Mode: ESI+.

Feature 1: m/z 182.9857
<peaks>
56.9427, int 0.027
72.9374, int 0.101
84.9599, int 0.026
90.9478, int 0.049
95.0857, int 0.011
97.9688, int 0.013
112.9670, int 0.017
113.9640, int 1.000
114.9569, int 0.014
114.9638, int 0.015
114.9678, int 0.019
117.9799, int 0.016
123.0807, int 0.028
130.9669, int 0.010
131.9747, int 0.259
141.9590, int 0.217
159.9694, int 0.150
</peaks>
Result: Likely inorganic or metal-containing ion. RT 3.6 min.

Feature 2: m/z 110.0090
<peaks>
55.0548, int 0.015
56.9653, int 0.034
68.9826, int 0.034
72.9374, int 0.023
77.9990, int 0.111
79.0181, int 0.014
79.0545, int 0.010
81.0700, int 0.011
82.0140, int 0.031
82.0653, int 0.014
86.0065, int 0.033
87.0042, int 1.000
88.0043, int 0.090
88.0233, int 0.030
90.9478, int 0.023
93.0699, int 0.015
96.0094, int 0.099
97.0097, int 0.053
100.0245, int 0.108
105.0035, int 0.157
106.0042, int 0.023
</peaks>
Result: Reads as magnesium adduct ion (MgC3H4NO2+). RT 3.5 min.

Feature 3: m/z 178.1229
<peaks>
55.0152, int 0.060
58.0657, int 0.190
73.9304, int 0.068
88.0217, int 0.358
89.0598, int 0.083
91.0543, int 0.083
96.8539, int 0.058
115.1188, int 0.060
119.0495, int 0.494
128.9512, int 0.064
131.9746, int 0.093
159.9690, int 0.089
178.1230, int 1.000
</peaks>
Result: Ion formula C11H16NO+; adduct and structure open. This scan alone may not settle the call. RT 4.1 min.

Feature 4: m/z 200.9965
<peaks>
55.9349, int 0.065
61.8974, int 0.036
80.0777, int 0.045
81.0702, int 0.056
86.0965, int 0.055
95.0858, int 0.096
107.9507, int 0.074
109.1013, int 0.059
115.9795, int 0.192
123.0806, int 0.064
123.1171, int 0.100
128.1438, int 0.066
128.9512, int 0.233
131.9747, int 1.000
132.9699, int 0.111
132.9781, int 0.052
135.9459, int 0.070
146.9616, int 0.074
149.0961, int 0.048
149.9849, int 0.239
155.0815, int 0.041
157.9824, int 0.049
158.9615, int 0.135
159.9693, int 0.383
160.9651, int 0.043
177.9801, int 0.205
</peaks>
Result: Likely inorganic or metal-containing ion. RT 3.8 min.

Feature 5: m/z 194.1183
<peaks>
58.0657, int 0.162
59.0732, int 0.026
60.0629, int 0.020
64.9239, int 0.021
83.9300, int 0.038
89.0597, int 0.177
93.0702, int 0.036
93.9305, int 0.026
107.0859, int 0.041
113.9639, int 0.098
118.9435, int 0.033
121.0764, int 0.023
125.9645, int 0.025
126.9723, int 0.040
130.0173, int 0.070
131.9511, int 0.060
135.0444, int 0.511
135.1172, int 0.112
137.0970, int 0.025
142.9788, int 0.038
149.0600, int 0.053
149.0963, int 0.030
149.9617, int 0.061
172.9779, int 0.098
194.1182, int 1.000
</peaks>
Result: Tentative composition C11H16NO2+. RT 3.9 min.
Possible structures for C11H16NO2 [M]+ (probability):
- 47% (3-carboxyphenyl)methyl-trimethylazanium, C[N+](C)(C)Cc1cccc(C(=O)O)c1
- 5% (4-carboxyphenyl)methyl-trimethylazanium, C[N+](C)(C)Cc1ccc(C(=O)O)cc1
- 48% none of these
Fragment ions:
- 194.1182 = C11H16NO2+ precursor
- 149.0963 = C10H13O+ (CH3NO lost)
- 149.0600 = C9H9O2+ (C2H7N lost)
- 137.0970 = C9H13O+ (C2H3NO lost)
- 135.1172 = C10H15+ (CHNO2 lost)
- 135.0444 = C8H7O2+ (C3H9N lost)
- 107.0859 = C8H11+ (C3H5NO2 lost)
- 93.0702 = C7H9+
- 58.0657 = C3H8N+

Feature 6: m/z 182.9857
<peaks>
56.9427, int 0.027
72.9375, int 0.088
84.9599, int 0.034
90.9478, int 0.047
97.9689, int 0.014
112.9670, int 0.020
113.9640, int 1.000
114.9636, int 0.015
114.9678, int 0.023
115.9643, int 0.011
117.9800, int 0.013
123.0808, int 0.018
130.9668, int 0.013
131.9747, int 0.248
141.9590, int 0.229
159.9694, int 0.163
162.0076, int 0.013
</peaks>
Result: Likely inorganic or metal-containing ion. RT 3.9 min.

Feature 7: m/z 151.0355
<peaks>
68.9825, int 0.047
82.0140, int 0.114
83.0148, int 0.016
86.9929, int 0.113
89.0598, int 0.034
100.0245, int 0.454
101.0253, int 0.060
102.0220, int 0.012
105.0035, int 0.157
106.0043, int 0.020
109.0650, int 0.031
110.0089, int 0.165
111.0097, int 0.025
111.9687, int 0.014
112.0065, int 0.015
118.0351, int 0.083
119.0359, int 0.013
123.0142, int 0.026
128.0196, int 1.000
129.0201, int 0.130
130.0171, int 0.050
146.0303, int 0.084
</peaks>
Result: Reads as magnesium adduct ion (MgC5H7N2O2+). RT 3.7 min.

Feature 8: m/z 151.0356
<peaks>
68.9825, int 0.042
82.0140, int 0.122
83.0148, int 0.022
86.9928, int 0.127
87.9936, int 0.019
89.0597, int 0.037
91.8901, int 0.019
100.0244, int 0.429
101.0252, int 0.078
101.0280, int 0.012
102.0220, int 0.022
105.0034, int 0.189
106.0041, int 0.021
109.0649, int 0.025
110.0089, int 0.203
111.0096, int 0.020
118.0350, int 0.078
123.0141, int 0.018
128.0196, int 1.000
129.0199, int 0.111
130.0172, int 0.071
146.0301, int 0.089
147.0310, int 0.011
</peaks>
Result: Reads as magnesium adduct ion (MgC5H7N2O2+). RT 3.5 min.

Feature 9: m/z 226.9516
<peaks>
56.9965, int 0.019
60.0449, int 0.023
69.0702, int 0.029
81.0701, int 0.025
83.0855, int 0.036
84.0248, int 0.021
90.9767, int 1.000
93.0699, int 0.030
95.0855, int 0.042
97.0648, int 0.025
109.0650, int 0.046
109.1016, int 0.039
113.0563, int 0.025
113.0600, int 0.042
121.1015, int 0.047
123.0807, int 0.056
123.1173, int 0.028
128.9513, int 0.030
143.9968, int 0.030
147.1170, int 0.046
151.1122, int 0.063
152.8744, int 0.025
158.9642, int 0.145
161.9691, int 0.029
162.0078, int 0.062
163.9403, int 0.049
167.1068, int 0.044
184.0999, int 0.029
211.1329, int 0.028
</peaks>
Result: Reads as salt cluster ion (C3H3O6Na4+). RT 3.6 min.

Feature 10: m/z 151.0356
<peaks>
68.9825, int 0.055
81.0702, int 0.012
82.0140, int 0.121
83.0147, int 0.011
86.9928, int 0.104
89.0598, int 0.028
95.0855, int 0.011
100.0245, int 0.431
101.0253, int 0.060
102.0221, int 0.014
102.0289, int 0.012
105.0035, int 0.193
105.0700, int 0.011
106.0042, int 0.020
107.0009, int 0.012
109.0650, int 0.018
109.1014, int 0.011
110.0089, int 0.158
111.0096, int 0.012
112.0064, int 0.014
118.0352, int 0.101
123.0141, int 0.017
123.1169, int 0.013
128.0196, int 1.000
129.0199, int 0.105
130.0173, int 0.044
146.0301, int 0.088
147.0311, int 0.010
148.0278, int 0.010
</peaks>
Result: Reads as magnesium adduct ion (MgC5H7N2O2+). RT 4.1 min.

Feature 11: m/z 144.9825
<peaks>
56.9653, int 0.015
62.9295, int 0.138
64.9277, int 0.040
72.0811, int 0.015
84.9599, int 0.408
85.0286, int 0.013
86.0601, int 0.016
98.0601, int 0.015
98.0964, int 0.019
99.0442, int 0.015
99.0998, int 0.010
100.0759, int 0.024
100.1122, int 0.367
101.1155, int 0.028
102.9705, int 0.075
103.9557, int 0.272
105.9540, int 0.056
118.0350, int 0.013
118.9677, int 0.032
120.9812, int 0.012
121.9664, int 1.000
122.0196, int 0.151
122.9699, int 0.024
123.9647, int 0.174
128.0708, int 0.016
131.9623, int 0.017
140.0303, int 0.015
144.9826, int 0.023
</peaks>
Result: Likely inorganic or metal-containing ion. RT 3.7 min.

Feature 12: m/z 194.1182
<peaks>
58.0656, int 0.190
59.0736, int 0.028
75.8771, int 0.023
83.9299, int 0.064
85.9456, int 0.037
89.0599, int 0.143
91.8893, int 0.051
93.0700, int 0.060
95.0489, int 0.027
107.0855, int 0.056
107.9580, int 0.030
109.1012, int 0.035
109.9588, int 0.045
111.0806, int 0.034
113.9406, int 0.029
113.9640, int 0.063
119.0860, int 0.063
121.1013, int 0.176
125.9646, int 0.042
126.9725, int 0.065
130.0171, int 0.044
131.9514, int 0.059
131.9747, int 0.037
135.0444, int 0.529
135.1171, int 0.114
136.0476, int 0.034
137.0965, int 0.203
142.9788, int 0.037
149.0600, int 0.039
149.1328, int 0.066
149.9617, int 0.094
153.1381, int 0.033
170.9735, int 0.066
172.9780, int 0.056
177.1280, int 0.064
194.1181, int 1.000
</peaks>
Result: C11H16NO2+; most likely C11H15NO2 as [M+H]+. No structure assigned. RT 3.5 min.
Fragment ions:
- 194.1181 = C11H16NO2+ precursor
- 149.0600 = C9H9O2+ (C2H7N lost)
- 137.0965 = C9H13O+ (C2H3NO lost)
- 135.1171 = C10H15+ (CHNO2 lost)
- 135.0444 = C8H7O2+ (C3H9N lost)
- 121.1013 = C9H13+ (C2H3NO2 lost)
- 119.0860 = C9H11+ (C2H5NO2 lost)
- 111.0806 = C7H11O+ (C4H5NO lost)
- 109.1012 = C8H13+ (C3H3NO2 lost)
- 107.0855 = C8H11+ (C3H5NO2 lost)
- 95.0489 = C6H7O+ (C5H9NO lost)
- 93.0700 = C7H9+
- 58.0656 = C3H8N+

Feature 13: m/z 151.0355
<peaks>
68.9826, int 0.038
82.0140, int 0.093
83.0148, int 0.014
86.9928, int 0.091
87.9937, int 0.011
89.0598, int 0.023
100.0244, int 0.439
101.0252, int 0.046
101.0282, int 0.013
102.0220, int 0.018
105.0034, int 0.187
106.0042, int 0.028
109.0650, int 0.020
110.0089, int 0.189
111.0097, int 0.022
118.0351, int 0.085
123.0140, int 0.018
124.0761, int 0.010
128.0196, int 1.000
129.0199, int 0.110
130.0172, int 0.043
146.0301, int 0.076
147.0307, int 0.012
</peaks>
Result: Reads as magnesium adduct ion (MgC5H7N2O2+). RT 3.9 min.

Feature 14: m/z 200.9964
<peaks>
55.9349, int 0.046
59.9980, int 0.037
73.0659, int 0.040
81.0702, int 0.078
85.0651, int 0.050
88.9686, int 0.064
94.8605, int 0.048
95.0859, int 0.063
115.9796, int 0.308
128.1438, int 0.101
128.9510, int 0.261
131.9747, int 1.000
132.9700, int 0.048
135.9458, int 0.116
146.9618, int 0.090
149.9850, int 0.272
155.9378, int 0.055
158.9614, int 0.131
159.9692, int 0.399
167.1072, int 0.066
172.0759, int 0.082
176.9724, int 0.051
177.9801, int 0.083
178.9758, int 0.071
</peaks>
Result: Likely inorganic or metal-containing ion. RT 3.6 min.

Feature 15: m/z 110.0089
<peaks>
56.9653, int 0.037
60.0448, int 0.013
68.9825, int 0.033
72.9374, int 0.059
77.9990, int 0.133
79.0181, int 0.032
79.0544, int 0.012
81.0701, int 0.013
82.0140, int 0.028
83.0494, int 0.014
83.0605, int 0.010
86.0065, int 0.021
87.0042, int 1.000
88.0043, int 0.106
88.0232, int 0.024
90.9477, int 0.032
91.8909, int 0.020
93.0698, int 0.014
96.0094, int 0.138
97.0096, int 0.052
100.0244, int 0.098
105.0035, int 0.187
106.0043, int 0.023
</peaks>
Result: Reads as magnesium adduct ion (MgC3H4NO2+). RT 3.9 min.
